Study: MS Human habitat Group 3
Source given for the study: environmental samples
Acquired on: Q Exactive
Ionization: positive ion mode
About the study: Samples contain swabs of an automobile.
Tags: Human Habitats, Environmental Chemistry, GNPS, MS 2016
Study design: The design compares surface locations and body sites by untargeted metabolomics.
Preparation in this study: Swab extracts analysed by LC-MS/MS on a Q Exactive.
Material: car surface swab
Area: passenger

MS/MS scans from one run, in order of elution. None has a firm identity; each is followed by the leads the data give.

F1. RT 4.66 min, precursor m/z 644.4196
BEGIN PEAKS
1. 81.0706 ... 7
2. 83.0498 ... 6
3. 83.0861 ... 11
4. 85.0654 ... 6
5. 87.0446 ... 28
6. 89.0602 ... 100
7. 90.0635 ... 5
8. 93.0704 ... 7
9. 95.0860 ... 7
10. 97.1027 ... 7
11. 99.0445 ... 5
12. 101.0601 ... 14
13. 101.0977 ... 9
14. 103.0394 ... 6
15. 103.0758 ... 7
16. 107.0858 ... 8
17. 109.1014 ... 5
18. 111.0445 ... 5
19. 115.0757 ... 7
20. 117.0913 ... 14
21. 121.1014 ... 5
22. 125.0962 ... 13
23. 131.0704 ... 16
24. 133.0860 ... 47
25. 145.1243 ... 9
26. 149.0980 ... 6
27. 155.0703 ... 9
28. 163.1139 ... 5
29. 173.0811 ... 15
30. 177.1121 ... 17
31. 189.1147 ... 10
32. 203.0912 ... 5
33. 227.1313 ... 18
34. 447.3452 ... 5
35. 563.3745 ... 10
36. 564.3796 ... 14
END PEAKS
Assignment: Fragments with one fitting formula: 131.0704 C6H11O3+, 125.0962 C8H13O+, 117.0913 C6H13O2+, 115.0757 C6H11O2+, 109.1014 C8H13+, 107.0858 C8H11+, 103.0758 C5H11O2+, 103.0394 C4H7O3+, 101.0601 C5H9O2+, 95.0860 C7H11+, 93.0704 C7H9+, 89.0602 C4H9O2+, 87.0446 C4H7O2+, 85.0654 C5H9O+, 83.0861 C6H11+, 83.0498 C5H7O+, 81.0706 C6H9+. Possible markers: 89.0602 (polyethylene glycol unit). No confident formula. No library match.

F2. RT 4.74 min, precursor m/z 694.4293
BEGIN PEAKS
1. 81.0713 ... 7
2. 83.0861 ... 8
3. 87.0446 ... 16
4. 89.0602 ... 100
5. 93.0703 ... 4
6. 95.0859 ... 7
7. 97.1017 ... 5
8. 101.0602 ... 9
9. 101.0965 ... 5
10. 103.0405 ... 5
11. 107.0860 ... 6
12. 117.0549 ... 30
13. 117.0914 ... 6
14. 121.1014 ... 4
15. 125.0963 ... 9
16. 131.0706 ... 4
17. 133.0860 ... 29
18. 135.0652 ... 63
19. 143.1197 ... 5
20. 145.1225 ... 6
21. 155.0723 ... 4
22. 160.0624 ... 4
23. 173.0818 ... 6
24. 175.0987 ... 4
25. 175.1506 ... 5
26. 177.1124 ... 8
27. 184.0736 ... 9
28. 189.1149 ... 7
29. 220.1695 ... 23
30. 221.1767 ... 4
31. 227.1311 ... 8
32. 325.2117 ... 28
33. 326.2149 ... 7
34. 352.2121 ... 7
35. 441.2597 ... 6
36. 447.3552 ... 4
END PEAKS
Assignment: Fragments with one fitting formula: 145.1225 C8H17O2+, 125.0963 C8H13O+, 117.0914 C6H13O2+, 117.0549 C5H9O3+, 107.0860 C8H11+, 101.0602 C5H9O2+, 97.1017 C7H13+, 95.0859 C7H11+, 89.0602 C4H9O2+, 87.0446 C4H7O2+, 83.0861 C6H11+. Possible markers: 89.0602 (polyethylene glycol unit). Formula candidates: C34H65NO11P+ (93% of fragment height). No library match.

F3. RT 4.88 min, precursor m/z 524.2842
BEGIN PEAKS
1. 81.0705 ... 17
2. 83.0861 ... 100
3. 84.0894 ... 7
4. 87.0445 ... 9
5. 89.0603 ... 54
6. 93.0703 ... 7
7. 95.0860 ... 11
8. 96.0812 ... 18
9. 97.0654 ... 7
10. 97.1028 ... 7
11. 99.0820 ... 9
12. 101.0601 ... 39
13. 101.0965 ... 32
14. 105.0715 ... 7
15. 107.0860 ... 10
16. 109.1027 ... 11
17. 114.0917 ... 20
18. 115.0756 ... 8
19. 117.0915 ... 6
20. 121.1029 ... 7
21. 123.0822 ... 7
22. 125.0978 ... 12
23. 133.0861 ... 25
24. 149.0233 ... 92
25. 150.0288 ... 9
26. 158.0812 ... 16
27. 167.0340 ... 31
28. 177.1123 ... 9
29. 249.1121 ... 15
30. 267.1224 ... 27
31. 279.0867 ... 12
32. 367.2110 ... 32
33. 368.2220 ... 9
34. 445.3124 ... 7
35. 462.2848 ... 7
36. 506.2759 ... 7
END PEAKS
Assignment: Formula candidates: C27H42NO9+ (90% of fragment height). Assuming C27H42NO9+: main product ions: 506.2759 C27H40NO8+, 462.2848 C26H40NO6+, 367.2110 C20H31O6+, 279.0867 C14H15O6+, 267.1224 C14H19O5+, 249.1121 C14H17O4+, 177.1123 C8H17O4+, 167.0340 C8H7O4+, 158.0812 C7H12NO3+, 149.0233 C8H5O3+, 117.0915 C6H13O2+, 115.0756 C6H11O2+, 114.0917 C6H12NO+, 107.0860 C8H11+, 101.0965 C6H13O+, 101.0601 C5H9O2+, 97.0654 C6H9O+, 96.0812 C6H10N+, 95.0860 C7H11+, 93.0703 C7H9+, 89.0603 C4H9O2+, 87.0445 C4H7O2+, 83.0861 C6H11+, 81.0705 C6H9+. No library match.

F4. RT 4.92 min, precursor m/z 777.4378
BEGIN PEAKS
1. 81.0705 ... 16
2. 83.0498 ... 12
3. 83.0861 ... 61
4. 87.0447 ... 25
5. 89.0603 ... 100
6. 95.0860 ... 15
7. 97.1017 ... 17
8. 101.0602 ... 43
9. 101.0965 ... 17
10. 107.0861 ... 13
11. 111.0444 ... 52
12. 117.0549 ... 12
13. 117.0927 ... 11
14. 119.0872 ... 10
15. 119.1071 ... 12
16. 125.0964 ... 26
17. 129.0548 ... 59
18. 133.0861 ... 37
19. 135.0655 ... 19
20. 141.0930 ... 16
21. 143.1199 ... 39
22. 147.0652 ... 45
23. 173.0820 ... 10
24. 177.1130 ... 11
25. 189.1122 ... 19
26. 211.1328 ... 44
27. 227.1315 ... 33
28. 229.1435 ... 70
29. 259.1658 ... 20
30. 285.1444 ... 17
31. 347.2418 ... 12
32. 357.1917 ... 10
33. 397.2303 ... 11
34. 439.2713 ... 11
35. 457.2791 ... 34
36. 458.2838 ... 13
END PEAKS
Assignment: Fragments with one fitting formula: 129.0548 C6H9O3+, 125.0964 C8H13O+, 119.1071 C6H15O2+, 117.0549 C5H9O3+, 111.0444 C6H7O2+, 107.0861 C8H11+, 101.0965 C6H13O+, 101.0602 C5H9O2+, 97.1017 C7H13+, 95.0860 C7H11+, 89.0603 C4H9O2+, 87.0447 C4H7O2+, 83.0861 C6H11+, 83.0498 C5H7O+, 81.0705 C6H9+. Possible markers: 89.0603 (polyethylene glycol unit). No confident formula. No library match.

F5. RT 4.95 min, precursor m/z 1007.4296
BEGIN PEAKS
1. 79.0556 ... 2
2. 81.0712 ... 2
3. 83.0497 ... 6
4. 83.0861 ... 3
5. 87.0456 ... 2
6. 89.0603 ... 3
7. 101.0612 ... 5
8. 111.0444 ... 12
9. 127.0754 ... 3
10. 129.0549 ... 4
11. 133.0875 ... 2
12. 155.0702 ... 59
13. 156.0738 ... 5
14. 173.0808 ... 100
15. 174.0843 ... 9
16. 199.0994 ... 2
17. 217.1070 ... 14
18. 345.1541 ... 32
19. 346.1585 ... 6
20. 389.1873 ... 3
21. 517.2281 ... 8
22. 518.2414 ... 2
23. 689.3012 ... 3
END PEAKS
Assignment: Fragments with one fitting formula: 111.0444 C6H7O2+, 83.0497 C5H7O+. No confident formula. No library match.

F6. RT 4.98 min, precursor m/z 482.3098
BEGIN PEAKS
1. 81.0704 ... 24 <C6H9+>
2. 83.0497 ... 14 <C5H7O+>
3. 83.0861 ... 97 <C6H11+>
4. 87.0455 ... 10
5. 89.0602 ... 25
6. 93.0714 ... 12
7. 95.0506 ... 10
8. 95.0870 ... 23
9. 97.0653 ... 14 <C6H9O+>
10. 97.1016 ... 10 <C7H13+>
11. 99.0445 ... 11 <C5H7O2+>
12. 101.0601 ... 58 <C5H9O2+>
13. 101.0976 ... 27
14. 105.0715 ... 11
15. 107.0860 ... 17 <C8H11+>
16. 109.0651 ... 10 <C7H9O+>
17. 109.1016 ... 16 <C8H13+>
18. 111.0443 ... 67 <C6H7O2+>
19. 117.0913 ... 23 <C6H13O2+>
20. 119.1069 ... 16 <C6H15O2+>
21. 121.1014 ... 14 <C9H13+>
22. 123.0806 ... 10 <C8H11O+>
23. 125.0978 ... 19
24. 129.0547 ... 85 <C6H9O3+>
25. 133.0859 ... 12
26. 135.1172 ... 10 <C10H15+>
27. 141.0910 ... 19 <C8H13O2+>
28. 143.1177 ... 11
29. 147.0651 ... 85 <C6H11O4+>
30. 152.1433 ... 13 <C10H18N+>
31. 175.1505 ... 17
32. 211.1361 ... 60 <C15H17N+•>
33. 229.1432 ... 100 <C12H21O4+>
34. 230.1469 ... 18
35. 247.1578 ... 19 <C15H21NO2+•>
36. 447.3478 ... 11
END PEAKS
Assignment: Tentative composition C26H44NO7+. (p = 0.79)

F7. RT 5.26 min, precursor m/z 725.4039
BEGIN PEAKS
1. 80.0550 ... 3
2. 81.0705 ... 5 <C6H9+>
3. 83.0861 ... 10 <C6H11+>
4. 85.1026 ... 7
5. 87.0446 ... 12 <C4H7O2+>
6. 89.0602 ... 39 <C4H9O2+>
7. 93.0713 ... 4
8. 95.0860 ... 5 <C7H11+>
9. 97.1017 ... 4 <C7H13+>
10. 101.0601 ... 7 <C5H9O2+>
11. 107.0871 ... 6
12. 109.1027 ... 4
13. 111.0444 ... 4 <C6H7O2+>
14. 117.0913 ... 9 <C6H13O2+>
15. 119.0858 ... 3 <C9H11+>
16. 121.0650 ... 7 <C8H9O+>
17. 121.1029 ... 3
18. 125.0962 ... 7 <C8H13O+>
19. 129.0564 ... 3
20. 131.0703 ... 4 <C6H11O3+>
21. 133.0860 ... 20
22. 135.0805 ... 3 <C9H11O+>
23. 143.1198 ... 3
24. 147.0804 ... 3 <C10H11O+>
25. 149.0255 ... 3
26. 149.0963 ... 4 <C10H13O+>
27. 165.0914 ... 3 <C10H13O2+>
28. 177.1125 ... 6 <C8H17O4+>
29. 184.0733 ... 9 <C9H12O4+•>
30. 189.1122 ... 4 <C9H17O4+>
31. 227.1318 ... 6
32. 247.2054 ... 4 <C17H27O+>
33. 291.2365 ... 3
34. 447.3475 ... 4
35. 451.2310 ... 3 <C22H36NaO8+>
36. 725.4065 ... 100 <C36H62NaO13+ precursor>
END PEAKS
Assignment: C36H62NaO13+; most likely C36H62O13 as [M+Na]+. No structure assigned. This ion alone may not settle the call. (p = 0.79)

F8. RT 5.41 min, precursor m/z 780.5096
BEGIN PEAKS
1. 81.0705 ... 6 <C6H9+>
2. 83.0861 ... 8 <C6H11+>
3. 85.1017 ... 18 <C6H13+>
4. 87.0446 ... 47 <C4H7O2+>
5. 89.0602 ... 54 <C4H9O2+>
6. 93.0703 ... 5 <C7H9+>
7. 95.0860 ... 5 <C7H11+>
8. 101.0602 ... 8 <C5H9O2+>
9. 103.0394 ... 100 <C4H7O3+>
10. 103.0758 ... 4 <C5H11O2+>
11. 104.0425 ... 6
12. 105.0705 ... 4
13. 107.0858 ... 5 <C8H11+>
14. 109.1014 ... 5 <C8H13+>
15. 117.0911 ... 10 <C6H13O2+>
16. 121.0650 ... 12 <C8H9O+>
17. 121.1010 ... 4
18. 125.0962 ... 4 <C8H13O+>
19. 131.0704 ... 15 <C6H11O3+>
20. 133.0860 ... 36
21. 135.0804 ... 5 <C9H11O+>
22. 147.0653 ... 12 <C6H11O4+>
23. 147.0806 ... 11 <C10H11O+>
24. 149.0960 ... 7 <C10H13O+>
25. 165.0911 ... 7 <C10H13O2+>
26. 175.0970 ... 9 <C8H15O4+>
27. 177.1123 ... 11 <C8H17O4+>
28. 191.0916 ... 5 <C8H15O5+>
29. 235.1153 ... 5
30. 247.2055 ... 20 <C17H27O+>
31. 248.2092 ... 4
32. 273.2202 ... 4
33. 291.2315 ... 23 <C19H31O2+>
34. 292.2348 ... 5
35. 447.3484 ... 6
36. 780.5123 ... 14 <C39H74NO14+ precursor>
END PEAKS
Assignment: [M+NH4]+ of C39H70O14; a weak lead is CCCCCCCCCc1ccc(OCCOCCOCCOCCOCCOCCOCCOCCOCCOCCOCCOCC(=O)O)cc1 or something close to it. (p = 0.52).
Possible structures for C39H70O14 [M+NH4]+ (probability): CCCCCCCCCc1ccc(OCCOCCOCCOCCOCCOCCOCCOCCOCCOCCOCCOCC(=O)O)cc1 43% | CCC(C)CCC(CC)c1ccc(OCCOCCOCCOCCOCCOCCOCCOCCOCCOCCOCCOCC(=O)O)cc1 6% | none of these 51%

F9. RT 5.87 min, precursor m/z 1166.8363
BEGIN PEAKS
1. 75.0452 ... 2
2. 81.0711 ... 3
3. 83.0868 ... 2
4. 87.0446 ... 100 <C4H7O2+>
5. 88.0480 ... 4
6. 89.0611 ... 3
7. 97.0652 ... 5 <C6H9O+>
8. 99.0808 ... 12 <C6H11O+>
9. 101.0603 ... 5 <C5H9O2+>
10. 101.0966 ... 5 <C6H13O+>
11. 115.0757 ... 21 <C6H11O2+>
12. 117.0913 ... 42 <C6H13O2+>
13. 131.0717 ... 2
14. 133.0874 ... 3
15. 157.1224 ... 8 <C9H17O2+>
16. 159.1398 ... 3
17. 175.1330 ... 19 <C9H19O3+>
18. 203.1301 ... 3
19. 233.1742 ... 6 <C12H25O4+>
20. 447.3558 ... 3
END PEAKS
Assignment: Tentative composition C58H120NO21+. This ion alone may not settle the call. (p = 0.57)

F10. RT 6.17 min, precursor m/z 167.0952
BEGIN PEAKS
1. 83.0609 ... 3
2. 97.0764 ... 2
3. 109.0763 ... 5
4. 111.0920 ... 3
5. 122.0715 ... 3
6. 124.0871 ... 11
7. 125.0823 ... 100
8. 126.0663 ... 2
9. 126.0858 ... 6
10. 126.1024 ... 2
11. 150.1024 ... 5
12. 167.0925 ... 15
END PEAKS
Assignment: No confident formula. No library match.

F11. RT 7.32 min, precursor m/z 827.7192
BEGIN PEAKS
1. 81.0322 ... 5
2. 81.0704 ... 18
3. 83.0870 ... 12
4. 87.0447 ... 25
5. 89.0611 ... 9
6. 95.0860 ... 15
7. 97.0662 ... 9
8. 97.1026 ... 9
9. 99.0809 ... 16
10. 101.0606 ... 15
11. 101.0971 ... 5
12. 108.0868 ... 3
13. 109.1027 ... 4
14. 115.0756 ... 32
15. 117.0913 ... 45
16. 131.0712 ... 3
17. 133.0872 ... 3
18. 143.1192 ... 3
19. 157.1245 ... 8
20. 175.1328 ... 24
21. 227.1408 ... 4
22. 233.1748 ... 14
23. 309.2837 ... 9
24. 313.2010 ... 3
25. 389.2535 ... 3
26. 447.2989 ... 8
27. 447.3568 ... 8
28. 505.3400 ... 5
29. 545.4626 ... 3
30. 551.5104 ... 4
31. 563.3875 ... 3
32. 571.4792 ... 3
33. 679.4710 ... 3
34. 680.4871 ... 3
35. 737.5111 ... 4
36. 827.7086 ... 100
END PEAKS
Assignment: Fragments with one fitting formula: 131.0712 C6H11O3+, 117.0913 C6H13O2+, 115.0756 C6H11O2+, 101.0606 C5H9O2+, 99.0809 C6H11O+, 95.0860 C7H11+, 87.0447 C4H7O2+, 81.0704 C6H9+. No confident formula. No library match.

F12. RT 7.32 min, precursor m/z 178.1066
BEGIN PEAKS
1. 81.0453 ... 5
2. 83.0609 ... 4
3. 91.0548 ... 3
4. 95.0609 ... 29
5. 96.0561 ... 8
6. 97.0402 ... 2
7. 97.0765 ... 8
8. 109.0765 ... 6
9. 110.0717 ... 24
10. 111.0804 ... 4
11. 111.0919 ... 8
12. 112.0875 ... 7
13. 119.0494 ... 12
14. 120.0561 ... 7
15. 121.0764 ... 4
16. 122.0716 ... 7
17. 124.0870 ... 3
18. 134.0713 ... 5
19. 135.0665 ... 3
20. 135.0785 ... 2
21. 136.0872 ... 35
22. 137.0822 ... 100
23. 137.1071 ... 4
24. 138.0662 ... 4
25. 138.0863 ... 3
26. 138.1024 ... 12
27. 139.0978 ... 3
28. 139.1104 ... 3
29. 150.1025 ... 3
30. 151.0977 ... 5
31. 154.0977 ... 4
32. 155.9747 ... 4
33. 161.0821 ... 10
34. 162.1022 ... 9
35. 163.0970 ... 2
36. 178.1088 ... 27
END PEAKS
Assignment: Fragments with one fitting formula: 111.0919 C6H11N2+, 110.0717 C5H8N3+, 109.0765 C6H9N2+, 97.0765 C5H9N2+, 95.0609 C5H7N2+, 81.0453 C4H5N2+. Possible markers: 110.0717 (histidine immonium). No confident formula. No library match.

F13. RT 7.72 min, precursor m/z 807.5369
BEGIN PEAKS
1. 81.0324 ... 34
2. 81.0710 ... 11 <C6H9+>
3. 83.0864 ... 10 <C6H11+>
4. 87.0445 ... 81 <C4H7O2+>
5. 87.0564 ... 12 <C3H7N2O+>
6. 89.0605 ... 46
7. 99.0811 ... 52 <C6H11O+>
8. 101.0612 ... 38
9. 101.0969 ... 18 <C6H13O+>
10. 115.0756 ... 73 <C6H11O2+>
11. 117.0912 ... 100 <C6H13O2+>
12. 117.1394 ... 16 <C6H17N2+>
13. 118.0957 ... 10
14. 133.0876 ... 12
15. 143.1194 ... 28
16. 157.1235 ... 11 <C9H17O2+>
17. 169.0661 ... 24 <C12H9O+>
18. 175.1328 ... 56 <C9H19O3+>
19. 195.0454 ... 24 <C13H7O2+>
20. 233.1763 ... 10 <C12H25O4+>
21. 309.2836 ... 13
22. 313.2023 ... 12 <C17H29O5+>
23. 337.1594 ... 28 <C25H21O+>
24. 371.2446 ... 9 <C20H35O6+>
25. 389.2540 ... 9 <C20H37O7+>
26. 447.3535 ... 11
27. 563.3942 ... 9 <C33H55O7+>
28. 621.4233 ... 9 <C32H61O11+ (C12H14N2 lost)>
29. 690.4805 ... 11 <C36H68NO11+ (C8H7N lost)>
30. 699.4886 ... 31
31. 699.9896 ... 36
32. 700.4865 ... 13 <C37H68N2O10+•>
33. 742.8378 ... 11
34. 743.5012 ... 11 <C43H69NO9+•>
35. 785.0460 ... 38
36. 785.5329 ... 31
END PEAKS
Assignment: Tentative composition C44H75N2O11+. (p = 0.58)
